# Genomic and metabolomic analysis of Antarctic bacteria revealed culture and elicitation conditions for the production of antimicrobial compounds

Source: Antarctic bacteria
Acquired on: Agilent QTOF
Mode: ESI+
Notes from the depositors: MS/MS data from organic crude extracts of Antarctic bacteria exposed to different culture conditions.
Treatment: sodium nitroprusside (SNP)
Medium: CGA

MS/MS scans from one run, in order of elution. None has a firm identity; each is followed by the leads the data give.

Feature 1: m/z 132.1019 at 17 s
(57.9346,22)  (58.0657,652)(C3H8N+ (C3H6O2 lost))  (59.0733,658)  (60.0523,76)  (60.0802,468)(C3H10N+ (C3H4O2 lost))  (61.0805,30)  (73.0275,479)(C3H5O2+ (C3H9N lost))  (74.0617,36)  (77.0370,286)  (92.9092,30)  (95.9141,23)  (102.9292,38)  (107.0488,451)  (107.0927,37)  (116.0684,71)  (132.1009,1000)(C6H14NO2+ precursor)
Interpretation: C6H14NO2+; most likely C6H13NO2 as [M+H]+. No structure assigned.
Structure candidates for C6H13NO2 [M+H]+, most likely first: 0.55 Beta-alanine betaine, C[N+](C)(C)CCC(=O)[O-]; 0.45 other

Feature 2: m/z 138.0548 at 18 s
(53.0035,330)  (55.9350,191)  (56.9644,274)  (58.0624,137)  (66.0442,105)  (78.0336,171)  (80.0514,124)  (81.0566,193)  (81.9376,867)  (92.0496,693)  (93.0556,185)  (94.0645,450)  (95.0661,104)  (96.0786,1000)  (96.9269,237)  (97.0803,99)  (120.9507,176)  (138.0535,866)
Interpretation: Composition C7H8NO2+; not identified further. Much of the strong signal is not assigned to this ion.

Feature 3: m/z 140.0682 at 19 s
(64.9286,207)  (67.0520,217)  (79.0528,650)  (81.0560,389)  (82.9420,53)  (84.0797,323)  (96.0776,1000)(C4H11NNa+ (CO2 lost))  (96.9880,80)  (97.0799,456)
Interpretation: Best ion formula, uncertain: C5H11NNaO2+. This scan alone may not settle the call.

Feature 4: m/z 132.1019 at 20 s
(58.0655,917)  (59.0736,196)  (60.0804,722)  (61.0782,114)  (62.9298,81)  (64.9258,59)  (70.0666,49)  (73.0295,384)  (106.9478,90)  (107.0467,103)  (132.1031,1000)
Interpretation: Neutral losses: C3H9N to 73.0295. Fragments with one fitting formula: 73.0295 C3H5O2+, 60.0804 C3H10N+, 58.0655 C3H8N+. Ranked ion formulas (unconfirmed): C6H14NO2+, score 0.45.

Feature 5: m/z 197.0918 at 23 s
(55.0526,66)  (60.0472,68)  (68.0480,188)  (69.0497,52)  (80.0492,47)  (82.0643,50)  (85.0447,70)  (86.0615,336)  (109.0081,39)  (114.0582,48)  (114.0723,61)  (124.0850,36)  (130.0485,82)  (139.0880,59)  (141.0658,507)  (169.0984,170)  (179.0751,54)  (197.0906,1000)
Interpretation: Composition C9H13N2O3+; not identified further. This scan alone may not settle the call.

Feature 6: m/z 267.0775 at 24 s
(136.0588,32)  (161.0804,10)  (163.0861,19)(C9H11N2O+ (CH5NaO2S lost))  (176.0523,22)(C10H10NS+ (H6NNaO3 lost))  (181.0963,13)(C9H13N2O2+ (CH3NaOS lost))  (203.0774,177)(C9H12N2NaO2+ (CH4OS lost))  (204.0768,29)  (206.0125,17)  (250.0952,13)  (251.1138,16)  (252.1045,12)  (267.0762,1000)(C10H16N2NaO3S+ precursor)
Interpretation: Best ion formula, uncertain: C10H16N2NaO3S+. This scan alone may not settle the call.
Structure candidates for C10H16N2O3S [M+Na]+, most likely first: 0.26 Cyclo(L-Pro-OMet), C[S+]([O-])CCC1NC(=O)C2CCCN2C1=O; 0.74 other

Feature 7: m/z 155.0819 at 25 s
(55.0447,76)  (55.0540,178)(C4H7+ (C3H4N2O2 lost))  (58.0294,274)(C2H4NO+ (C5H7NO lost))  (58.0660,212)(C3H8N+ (C4H3NO2 lost))  (65.0392,169)(C5H5+ (C2H6N2O2 lost))  (69.0692,190)(C5H9+ (C2H2N2O2 lost))  (70.0656,1000)(C4H8N+ (C3H3NO2 lost))  (71.0669,254)  (72.0432,121)(C3H6NO+ (C4H5NO lost))  (78.0461,81)  (82.0673,323)  (83.0716,144)  (85.0370,76)  (101.0346,147)(C3H5N2O2+ (C4H6 lost))
Interpretation: [M+H]+ of C7H10N2O2; a weak lead is Cyclo-prolylglycine, O=C1NCC(=O)N2CCCC12 or something close to it. Likely class: Carboxylic acids and derivatives.
Structure candidates for C7H10N2O2 [M+H]+, most likely first: 0.65 Cyclo-prolylglycine, O=C1NCC(=O)N2CCCC12; 0.11 3-prop-2-enylpiperazine-2,5-dione, C=CCC1NC(=O)CNC1=O; 0.03 3-propan-2-ylidenepiperazine-2,5-dione, CC(C)=C1NC(=O)CNC1=O; 0.21 other

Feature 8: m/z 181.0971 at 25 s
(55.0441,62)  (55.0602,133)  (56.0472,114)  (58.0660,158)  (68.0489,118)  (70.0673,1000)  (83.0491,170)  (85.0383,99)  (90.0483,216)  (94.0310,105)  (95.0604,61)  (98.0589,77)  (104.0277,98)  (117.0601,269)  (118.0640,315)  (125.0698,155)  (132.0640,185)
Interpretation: Composition C9H13N2O2+; not identified further. This scan alone may not settle the call. Much of the strong signal is not assigned to this ion.

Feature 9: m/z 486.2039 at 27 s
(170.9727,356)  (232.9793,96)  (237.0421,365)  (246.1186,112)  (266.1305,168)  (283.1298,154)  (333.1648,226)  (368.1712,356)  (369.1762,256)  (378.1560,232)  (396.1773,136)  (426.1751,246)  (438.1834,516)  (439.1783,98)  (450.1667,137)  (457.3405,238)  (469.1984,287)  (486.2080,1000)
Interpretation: Ranked ion formulas (unconfirmed): C25H32N3O5S+, score 0.14.

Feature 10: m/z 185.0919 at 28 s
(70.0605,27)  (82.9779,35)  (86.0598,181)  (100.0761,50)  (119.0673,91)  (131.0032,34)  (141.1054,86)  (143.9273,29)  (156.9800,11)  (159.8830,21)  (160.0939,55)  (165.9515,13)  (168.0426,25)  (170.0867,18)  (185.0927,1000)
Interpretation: Composition C8H13N2O3+; not identified further. This scan alone may not settle the call.

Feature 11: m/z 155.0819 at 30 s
(53.0368,54)(C4H5+ (C3H6N2O2 lost))  (55.0538,127)(C4H7+ (C3H4N2O2 lost))  (56.0131,77)(C2H2NO+ (C5H9NO lost))  (58.0702,141)  (65.0385,185)(C5H5+ (C2H6N2O2 lost))  (68.0484,42)(C4H6N+ (C3H5NO2 lost))  (70.0657,1000)(C4H8N+ (C3H3NO2 lost))  (71.0709,96)  (77.0426,56)  (82.0640,383)(C5H8N+ (C2H3NO2 lost))  (83.0709,186)  (99.0901,59)(C5H11N2+ (C2O2 lost))  (127.0845,36)
Interpretation: [M+H]+ of C7H10N2O2; probably Cyclo-prolylglycine, O=C1NCC(=O)N2CCCC12 or a near isomer. Likely class: Carboxylic acids and derivatives. This scan alone may not settle the call.
Structure candidates for C7H10N2O2 [M+H]+, most likely first: 0.83 Cyclo-prolylglycine, O=C1NCC(=O)N2CCCC12; 0.17 other

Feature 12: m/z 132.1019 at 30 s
(52.0293,47)  (55.9323,31)  (56.9646,31)  (58.0660,1000)(C3H8N+ (C3H6O2 lost))  (58.9388,30)  (59.0732,354)  (60.0799,203)(C3H10N+ (C3H4O2 lost))  (68.0491,73)(C4H6N+ (C2H8O2 lost))  (73.0292,165)(C3H5O2+ (C3H9N lost))  (74.0307,42)  (77.0394,68)  (93.0589,131)  (103.0427,53)  (104.0486,34)  (107.0499,57)  (117.0578,172)  (119.0329,43)  (132.1025,804)(C6H14NO2+ precursor)
Interpretation: C6H14NO2+; most likely C6H13NO2 as [M+H]+. No structure assigned.
Structure candidates for C6H13NO2 [M+H]+, most likely first: 0.54 Beta-alanine betaine, C[N+](C)(C)CCC(=O)[O-]; 0.46 other

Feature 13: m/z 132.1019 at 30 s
(58.0655,1000)(C3H8N+ (C3H6O2 lost))  (59.0709,105)  (60.0803,56)(C3H10N+ (C3H4O2 lost))  (65.0380,54)(C5H5+ (CH9NO2 lost))  (66.0457,29)  (68.0475,33)  (77.0399,120)  (89.0373,40)  (90.0476,46)  (91.0500,49)  (92.0239,24)  (93.0576,35)  (103.0534,40)  (104.0486,25)  (115.0590,47)  (117.0587,75)  (118.0594,26)  (130.0612,38)
Interpretation: Composition C6H14NO2+; not identified further. This scan alone may not settle the call.

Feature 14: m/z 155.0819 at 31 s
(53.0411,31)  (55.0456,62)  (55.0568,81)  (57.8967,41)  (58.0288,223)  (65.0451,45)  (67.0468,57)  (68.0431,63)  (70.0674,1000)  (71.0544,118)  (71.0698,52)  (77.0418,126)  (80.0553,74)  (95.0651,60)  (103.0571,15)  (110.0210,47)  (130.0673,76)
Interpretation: Composition C7H11N2O2+; not identified further. This scan alone may not settle the call. Much of the strong signal is not assigned to this ion.

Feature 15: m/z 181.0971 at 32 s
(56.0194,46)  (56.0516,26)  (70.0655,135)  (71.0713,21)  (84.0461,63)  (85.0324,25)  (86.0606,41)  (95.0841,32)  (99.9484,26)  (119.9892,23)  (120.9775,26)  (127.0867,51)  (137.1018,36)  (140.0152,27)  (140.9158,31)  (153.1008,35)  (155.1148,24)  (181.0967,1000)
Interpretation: Best ion formula, uncertain: C9H13N2O2+.

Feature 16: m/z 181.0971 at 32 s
(53.0378,188)(C4H5+ (C5H8N2O2 lost))  (55.0561,193)  (56.0486,173)(C3H6N+ (C6H7NO2 lost))  (65.0366,139)  (66.0332,129)(C4H4N+ (C5H9NO2 lost))  (68.0465,67)  (70.0662,1000)(C4H8N+ (C5H5NO2 lost))  (71.0677,229)  (72.0801,287)(C4H10N+ (C5H3NO2 lost))  (82.0691,147)  (84.0467,140)  (98.0652,81)  (103.0575,71)  (123.0679,115)  (125.0704,67)(C6H9N2O+ (C3H4O lost))  (129.0528,134)  (130.0657,102)  (155.0571,200)
Interpretation: Best ion formula, uncertain: C9H13N2O2+.

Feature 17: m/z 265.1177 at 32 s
(67.0530,583)(C5H7+ (C8H10N2O4 lost))  (68.0481,1000)(C4H6N+ (C9H11NO4 lost))  (80.0501,538)(C5H6N+ (C8H11NO4 lost))  (94.0295,444)(C5H4NO+ (C8H13NO3 lost))  (107.0860,480)(C8H11+ (C5H6N2O4 lost))  (116.0610,438)  (118.0670,705)  (132.0799,483)(C9H10N+ (C4H7NO4 lost))  (136.0384,485)(C7H6NO2+ (C6H11NO2 lost))  (142.0628,441)  (143.0646,483)  (159.0923,755)(C10H11N2+ (C3H6O4 lost))  (160.0946,573)  (161.0702,747)(C9H9N2O+ (C4H8O3 lost))  (170.0604,579)(C11H8NO+ (C2H9NO3 lost))  (175.0858,493)(C10H11N2O+ (C3H6O3 lost))  (185.0689,676)(C11H9N2O+ (C2H8O3 lost))  (186.0781,556)
Interpretation: C13H17N2O4+; most likely C13H16N2O4 as [M+H]+. No structure assigned. This scan alone may not settle the call.
Structure candidates for C13H16N2O4 [M+H]+, most likely first: 0.27 COC(=O)c1cccnc1N1CCC(C(=O)O)CC1; 0.03 COC(=O)CC(O)CNc1ccc2oc(C)nc2c1; 0.70 other

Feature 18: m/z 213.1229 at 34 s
(57.0722,111)  (68.0470,237)  (72.0803,847)(C4H10N+ (C6H7NO3 lost))  (73.0798,159)  (86.0590,1000)(C4H8NO+ (C6H9NO2 lost))  (100.0745,371)(C5H10NO+ (C5H7NO2 lost))  (110.0942,173)  (114.0575,198)  (122.0956,670)(C8H12N+ (C2H5NO3 lost))  (123.0970,109)  (139.1241,109)(C8H15N2+ (C2H2O3 lost))  (157.1286,350)  (170.0704,318)  (185.1275,387)(C9H17N2O2+ (CO lost))  (186.0754,151)  (186.1331,213)  (198.0863,131)  (213.1208,730)(C10H17N2O3+ precursor)
Interpretation: C10H17N2O3+; most likely C10H16N2O3 as [M+H]+. No structure assigned. Likely class: Carboxylic acids and derivatives. This scan alone may not settle the call.

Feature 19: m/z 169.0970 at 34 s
(57.0214,43)  (68.0475,125)  (69.0561,61)  (70.0109,31)  (70.0644,299)(C4H8N+ (C4H5NO2 lost))  (71.0701,42)  (84.0412,52)  (96.0765,23)  (98.0459,39)  (98.0958,38)(C6H12N+ (C2HNO2 lost))  (114.1065,37)  (126.0420,65)  (141.0639,32)(C6H9N2O2+ (C2H4 lost))  (141.1025,54)(C7H13N2O+ (CO lost))  (142.0307,39)  (143.9234,30)  (144.0782,62)  (169.0965,1000)(C8H13N2O2+ precursor)
Interpretation: C8H13N2O2+; most likely C8H12N2O2 as [M+H]+. No structure assigned.
Structure candidates for C8H12N2O2 [M+H]+, most likely first: 0.10 Cyclo(-Ala-Pro), CC1N=C(O)C2CCCN2C1=O; 0.90 other

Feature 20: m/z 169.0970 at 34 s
(58.0653,49)(C3H8N+ (C5H5NO2 lost))  (60.9860,47)  (65.0050,50)  (70.0645,1000)(C4H8N+ (C4H5NO2 lost))  (71.0658,59)  (72.0427,121)(C3H6NO+ (C5H7NO lost))  (73.0464,68)  (80.0479,66)(C5H6N+ (C3H7NO2 lost))  (84.0798,39)  (86.0590,298)(C4H8NO+ (C4H5NO lost))  (96.0790,44)(C6H10N+ (C2H3NO2 lost))  (98.0461,48)  (104.0470,57)  (142.0610,41)  (142.8826,46)  (154.0705,39)  (156.0757,42)  (169.0945,85)
Interpretation: C8H13N2O2+; most likely C8H12N2O2 as [M+H]+. No structure assigned.

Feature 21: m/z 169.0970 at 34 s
(56.9426,63)  (58.0641,231)(C3H8N+ (C5H5NO2 lost))  (65.0391,49)(C5H5+ (C3H8N2O2 lost))  (67.9386,139)  (68.0498,194)(C4H6N+ (C4H7NO2 lost))  (69.9876,49)  (70.0644,1000)(C4H8N+ (C4H5NO2 lost))  (72.0475,89)  (75.0220,75)  (79.0514,39)  (83.0708,59)  (87.0631,38)  (89.0420,18)  (91.0502,23)  (96.0797,156)(C6H10N+ (C2H3NO2 lost))  (99.0445,51)(C5H7O2+ (C3H6N2 lost))  (115.0508,49)(C4H7N2O2+ (C4H6 lost))  (154.0625,54)
Interpretation: C8H13N2O2+; most likely C8H12N2O2 as [M+H]+. No structure assigned.
Structure candidates for C8H12N2O2 [M+H]+, most likely first: 0.26 Cyclo(-Ala-Pro), CC1N=C(O)C2CCCN2C1=O; 0.74 other

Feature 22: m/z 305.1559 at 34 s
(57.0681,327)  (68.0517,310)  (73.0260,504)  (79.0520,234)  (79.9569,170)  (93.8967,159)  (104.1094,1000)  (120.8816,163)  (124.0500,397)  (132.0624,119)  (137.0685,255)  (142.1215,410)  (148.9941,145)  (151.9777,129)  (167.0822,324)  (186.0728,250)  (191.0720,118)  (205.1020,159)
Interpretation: Best ion formula, uncertain: C12H26NaO7+. This ion alone may not settle the call. Much of the strong signal is not assigned to this ion.

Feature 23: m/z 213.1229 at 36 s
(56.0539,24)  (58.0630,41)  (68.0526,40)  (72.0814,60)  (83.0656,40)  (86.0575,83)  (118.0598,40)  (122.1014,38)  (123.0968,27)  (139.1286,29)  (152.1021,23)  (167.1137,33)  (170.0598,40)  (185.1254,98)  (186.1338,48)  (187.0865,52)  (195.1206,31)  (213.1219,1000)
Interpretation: Best ion formula, uncertain: C10H17N2O3+. This scan alone may not settle the call.

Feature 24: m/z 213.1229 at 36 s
(68.0494,301)(C4H6N+ (C6H11NO3 lost))  (69.0570,130)  (72.0812,456)(C4H10N+ (C6H7NO3 lost))  (86.0593,1000)(C4H8NO+ (C6H9NO2 lost))  (87.0667,145)  (92.0507,219)(C6H6N+ (C4H11NO3 lost))  (98.9707,166)  (100.0763,211)(C5H10NO+ (C5H7NO2 lost))  (107.0850,128)(C8H11+ (C2H6N2O3 lost))  (114.0558,471)(C5H8NO2+ (C5H9NO lost))  (122.0979,372)  (124.9228,141)  (152.1035,133)  (168.1012,212)(C9H14NO2+ (CH3NO lost))  (170.0645,440)  (185.1275,371)(C9H17N2O2+ (CO lost))  (186.1291,196)  (213.1257,419)
Interpretation: C10H17N2O3+; most likely C10H16N2O3 as [M+H]+. No structure assigned.
Structure candidates for C10H16N2O3 [M+H]+, most likely first: 0.14 staphyloamide B, CC(C)C1NC(=O)C2(O)CCCN2C1=O; 0.12 CC(C)C1NC(=O)C2CC(O)CN2C1=O; 0.09 CC(C)C1NC(=O)C2C(O)CCN2C1=O; 0.65 other

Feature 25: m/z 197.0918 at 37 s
(53.0394,79)(C4H5+ (C5H8N2O3 lost))  (55.0191,80)(C3H3O+ (C6H10N2O2 lost))  (56.0477,181)(C3H6N+ (C6H7NO3 lost))  (58.0644,128)(C3H8N+ (C6H5NO3 lost))  (68.0292,72)  (68.0498,938)(C4H6N+ (C5H7NO3 lost))  (74.0576,47)  (82.9445,50)  (84.0447,210)(C4H6NO+ (C5H7NO2 lost))  (85.0492,71)  (86.0604,1000)(C4H8NO+ (C5H5NO2 lost))  (95.0618,43)  (96.0422,34)  (97.1049,63)  (108.0789,79)(C7H10N+ (C2H3NO3 lost))  (123.0472,38)  (123.0623,41)  (141.0647,240)(C6H9N2O2+ (C3H4O lost))
Interpretation: C9H13N2O3+; most likely C9H12N2O3 as [M+H]+. No structure assigned.
Structure candidates for C9H12N2O3 [M+H]+, most likely first: 0.04 C=CCN1C(=O)N2CCCC2(O)C1=O; 0.03 C=CCN1C(=O)C2CC(O)CN2C1=O (in silico); 0.03 C=CC1NC(=O)C2CC(O)CN2C1=O (in silico); 0.03 O=C1C2CC(O)CN2C(=O)N1C1CC1 (in silico); 0.87 other
